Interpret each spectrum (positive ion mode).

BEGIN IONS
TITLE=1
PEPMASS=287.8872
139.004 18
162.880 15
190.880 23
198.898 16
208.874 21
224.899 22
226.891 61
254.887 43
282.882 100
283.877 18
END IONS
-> Likely inorganic or metal-containing ion. RT 10.4 min.

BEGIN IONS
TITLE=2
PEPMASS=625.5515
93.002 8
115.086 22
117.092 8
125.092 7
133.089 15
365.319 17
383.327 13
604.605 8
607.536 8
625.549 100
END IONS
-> Ion formula probably C37H73N2O5+. RT 12.1 min.

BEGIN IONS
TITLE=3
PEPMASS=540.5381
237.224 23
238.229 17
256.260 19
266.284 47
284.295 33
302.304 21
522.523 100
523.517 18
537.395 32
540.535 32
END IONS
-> No annotation. RT 9.6 min.

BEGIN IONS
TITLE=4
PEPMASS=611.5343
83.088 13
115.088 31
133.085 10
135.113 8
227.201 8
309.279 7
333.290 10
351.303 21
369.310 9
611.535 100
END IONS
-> Ion formula probably C36H71N2O5+. A better scan would help confirm this. RT 11.9 min.

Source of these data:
Sample origin: Homo sapiens
MS platform: maXis
Extract: 90% ethanol
Material: feces (swab extract)
Project: AMG 500 09202016
